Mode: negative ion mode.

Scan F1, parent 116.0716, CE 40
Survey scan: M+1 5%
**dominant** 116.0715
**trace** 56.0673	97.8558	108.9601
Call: The ion is C5H10NO2-. tR 13.1 min.

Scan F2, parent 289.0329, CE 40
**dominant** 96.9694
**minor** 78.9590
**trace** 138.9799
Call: [M-H]- of C7H15O10P; best candidate, uncertain: Sedoheptulose 7-phosphate, O=C(CO)C(O)C(O)C(O)C(O)COP(=O)(O)O. Class: Organooxygen compounds. Estimated probability 0.56. tR 13.1 min.
Peaks:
  78.9590 = O3P-
  96.9694 = H2O4P-
  138.9799 = C2H4O5P-
Ranked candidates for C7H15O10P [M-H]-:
  Sedoheptulose 7-phosphate, O=C(CO)C(O)C(O)C(O)C(O)COP(=O)(O)O (56%)
  O=P(O)(O)OCC1OC(O)(CO)C(O)C(O)C1O (5%)
  not listed (39%)

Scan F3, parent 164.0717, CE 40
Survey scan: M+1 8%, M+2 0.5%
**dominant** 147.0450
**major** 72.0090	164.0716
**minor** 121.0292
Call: [M-H]- of C9H11NO2; best candidate, uncertain: Phenylalanine, NC(Cc1ccccc1)C(=O)O. Estimated probability 0.66. tR 13.1 min.
Peaks:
  72.0090 = C2H2NO2-
  121.0292 = C7H5O2-
  147.0450 = C9H7O2-
  164.0716 = C9H10NO2- precursor
Ranked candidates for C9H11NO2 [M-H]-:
  Phenylalanine, NC(Cc1ccccc1)C(=O)O (66%)
  not listed (34%)

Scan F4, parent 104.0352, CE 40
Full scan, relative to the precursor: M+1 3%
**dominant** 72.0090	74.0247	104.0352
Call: [M-H]- of C3H7NO3; a weak lead is SERINE, NC(CO)C(=O)O or something close to it. Estimated probability 0.52. tR 13.1 min.
Peaks:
  72.0090 = C2H2NO2-
  74.0247 = C2H4NO2-
  104.0352 = C3H6NO3- precursor
Ranked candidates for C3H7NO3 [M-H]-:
  SERINE, NC(CO)C(=O)O (48%)
  2,3-dihydroxypropanamide, NC(=O)C(O)CO (10%)
  not listed (42%)

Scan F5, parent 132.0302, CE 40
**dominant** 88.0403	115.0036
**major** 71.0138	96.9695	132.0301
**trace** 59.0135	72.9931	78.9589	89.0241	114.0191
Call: Best ion formula, uncertain: C4H6NO4-. The call may need more than this one scan. Estimated probability 0.77. tR 13.2 min.
Peaks:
  59.0135 = C2H3O2-
  71.0138 = C3H3O2-
  72.9931 = C2HO3-
  88.0403 = C3H6NO2-
  89.0241 = C3H5O3-
  114.0191 = C4H4NO3-
  115.0036 = C4H3O4-
  132.0301 = C4H6NO4- precursor

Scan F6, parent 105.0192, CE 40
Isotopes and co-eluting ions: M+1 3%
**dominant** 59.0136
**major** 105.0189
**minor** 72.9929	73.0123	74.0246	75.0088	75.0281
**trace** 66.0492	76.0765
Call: The ion is C3H5O4-. This scan alone may not settle the call. Estimated probability 0.98. tR 13.4 min.
Peaks:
  59.0136 = C2H3O2-
  72.9929 = C2HO3-
  75.0088 = C2H3O3-
  105.0189 = C3H5O4- precursor

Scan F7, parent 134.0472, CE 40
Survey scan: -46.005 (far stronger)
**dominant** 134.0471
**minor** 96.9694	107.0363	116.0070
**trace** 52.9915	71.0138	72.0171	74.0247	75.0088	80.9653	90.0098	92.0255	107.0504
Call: The ion is C5H4N5-. tR 13.4 min.

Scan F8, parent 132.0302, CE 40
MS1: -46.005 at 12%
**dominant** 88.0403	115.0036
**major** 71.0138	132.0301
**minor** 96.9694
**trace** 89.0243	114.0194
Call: Best ion formula, uncertain: C4H6NO4-. The call may need more than this one scan. Estimated probability 0.77. tR 13.4 min.
Peaks:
  71.0138 = C3H3O2-
  88.0403 = C3H6NO2-
  89.0243 = C3H5O3-
  114.0194 = C4H4NO3-
  115.0036 = C4H3O4-
  132.0301 = C4H6NO4- precursor

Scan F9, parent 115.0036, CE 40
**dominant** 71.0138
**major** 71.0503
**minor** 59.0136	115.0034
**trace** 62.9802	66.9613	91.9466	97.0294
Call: The ion is C4H3O4-. This scan alone may not settle the call. Estimated probability 0.98. The spectrum may be mixed. tR 13.5 min.
Peaks:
  59.0136 = C2H3O2-
  71.0138 = C3H3O2-
  115.0034 = C4H3O4- precursor

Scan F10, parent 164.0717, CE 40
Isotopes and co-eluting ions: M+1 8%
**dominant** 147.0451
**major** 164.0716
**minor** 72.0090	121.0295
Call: [M-H]- of C9H11NO2; best candidate, uncertain: Phenylalanine, NC(Cc1ccccc1)C(=O)O. Estimated probability 0.66. tR 13.5 min.
Peaks:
  72.0090 = C2H2NO2-
  121.0295 = C7H5O2-
  147.0451 = C9H7O2-
  164.0716 = C9H10NO2- precursor
Ranked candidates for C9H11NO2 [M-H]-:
  Phenylalanine, NC(Cc1ccccc1)C(=O)O (66%)
  not listed (34%)

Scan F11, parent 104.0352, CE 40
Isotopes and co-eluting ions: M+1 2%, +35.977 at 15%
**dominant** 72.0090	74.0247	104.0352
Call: [M-H]- of C3H7NO3; a weak lead is SERINE, NC(CO)C(=O)O or something close to it. Estimated probability 0.62. tR 13.5 min.
Peaks:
  72.0090 = C2H2NO2-
  74.0247 = C2H4NO2-
  104.0352 = C3H6NO3- precursor
Ranked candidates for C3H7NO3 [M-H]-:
  SERINE, NC(CO)C(=O)O (44%)
  not listed (56%)

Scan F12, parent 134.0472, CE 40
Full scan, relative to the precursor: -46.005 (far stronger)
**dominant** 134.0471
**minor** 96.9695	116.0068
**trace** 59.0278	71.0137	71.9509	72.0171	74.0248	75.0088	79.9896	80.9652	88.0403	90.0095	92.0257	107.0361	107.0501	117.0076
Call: The ion is C5H4N5-. tR 13.6 min.

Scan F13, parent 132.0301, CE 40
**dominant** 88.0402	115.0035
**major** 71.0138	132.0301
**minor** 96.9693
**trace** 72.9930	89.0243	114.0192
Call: Best ion formula, uncertain: C4H6NO4-. The call may need more than this one scan. Estimated probability 0.77. tR 13.6 min.
Peaks:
  71.0138 = C3H3O2-
  72.9930 = C2HO3-
  88.0402 = C3H6NO2-
  89.0243 = C3H5O3-
  114.0192 = C4H4NO3-
  115.0035 = C4H3O4-
  132.0301 = C4H6NO4- precursor

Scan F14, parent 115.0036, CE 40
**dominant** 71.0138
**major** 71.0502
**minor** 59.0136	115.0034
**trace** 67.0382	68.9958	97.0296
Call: The ion is C4H3O4-. This scan alone may not settle the call. Estimated probability 0.98. The spectrum may be mixed. tR 13.7 min.
Peaks:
  59.0136 = C2H3O2-
  71.0138 = C3H3O2-
  115.0034 = C4H3O4- precursor

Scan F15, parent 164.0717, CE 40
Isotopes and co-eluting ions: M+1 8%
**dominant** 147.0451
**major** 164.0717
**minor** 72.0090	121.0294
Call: [M-H]- of C9H11NO2; best candidate, uncertain: Phenylalanine, NC(Cc1ccccc1)C(=O)O. Estimated probability 0.66. tR 13.7 min.
Peaks:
  72.0090 = C2H2NO2-
  121.0294 = C7H5O2-
  147.0451 = C9H7O2-
  164.0717 = C9H10NO2- precursor
Ranked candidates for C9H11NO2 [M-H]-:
  Phenylalanine, NC(Cc1ccccc1)C(=O)O (66%)
  not listed (34%)

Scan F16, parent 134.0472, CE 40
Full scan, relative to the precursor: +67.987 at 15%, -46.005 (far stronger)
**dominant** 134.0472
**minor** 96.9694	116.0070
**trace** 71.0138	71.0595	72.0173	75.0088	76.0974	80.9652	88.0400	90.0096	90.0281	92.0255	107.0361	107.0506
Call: The ion is C5H4N5-. tR 13.8 min.

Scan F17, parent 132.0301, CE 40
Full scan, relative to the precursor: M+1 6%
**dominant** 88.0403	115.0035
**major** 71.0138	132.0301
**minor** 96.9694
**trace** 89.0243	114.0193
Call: Best ion formula, uncertain: C4H6NO4-. The call may need more than this one scan. Estimated probability 0.77. tR 13.8 min.
Peaks:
  71.0138 = C3H3O2-
  88.0403 = C3H6NO2-
  89.0243 = C3H5O3-
  114.0193 = C4H4NO3-
  115.0035 = C4H3O4-
  132.0301 = C4H6NO4- precursor

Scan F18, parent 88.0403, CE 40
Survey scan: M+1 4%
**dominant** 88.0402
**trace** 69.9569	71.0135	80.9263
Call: Likely formula C3H7NO2 ([M-H]-, ion C3H6NO2-). tR 13.9 min.

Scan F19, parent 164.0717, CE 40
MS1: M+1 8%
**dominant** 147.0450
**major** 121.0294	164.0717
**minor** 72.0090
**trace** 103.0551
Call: [M-H]- of C9H11NO2; best candidate, uncertain: Phenylalanine, NC(Cc1ccccc1)C(=O)O. Estimated probability 0.54. tR 13.9 min.
Peaks:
  72.0090 = C2H2NO2-
  103.0551 = C8H7-
  121.0294 = C7H5O2-
  147.0450 = C9H7O2-
  164.0717 = C9H10NO2- precursor
Ranked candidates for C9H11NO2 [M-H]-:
  Phenylalanine, NC(Cc1ccccc1)C(=O)O (54%)
  not listed (46%)

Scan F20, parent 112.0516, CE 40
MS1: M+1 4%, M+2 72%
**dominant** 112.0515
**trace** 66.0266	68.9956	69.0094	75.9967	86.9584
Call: Best ion formula, uncertain: C4H6N3O-. tR 14.0 min.

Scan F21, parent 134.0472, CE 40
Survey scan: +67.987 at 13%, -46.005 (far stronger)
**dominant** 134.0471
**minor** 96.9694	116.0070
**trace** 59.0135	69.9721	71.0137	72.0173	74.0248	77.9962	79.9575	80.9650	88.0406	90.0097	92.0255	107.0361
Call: The ion is C5H4N5-. tR 14.2 min.

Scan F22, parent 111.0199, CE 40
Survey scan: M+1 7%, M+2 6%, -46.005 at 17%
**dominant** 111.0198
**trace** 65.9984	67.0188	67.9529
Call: The ion is C4H3N2O2-. tR 14.2 min.

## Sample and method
Source given for the study: Homo sapiens
Acquired on: Thermo Q Exactive Plus Orbitrap
Sample: chromatography: HILIC; Water''s Xbridge amide (100 x 3mm, 3.5 um); material: Brain
Project: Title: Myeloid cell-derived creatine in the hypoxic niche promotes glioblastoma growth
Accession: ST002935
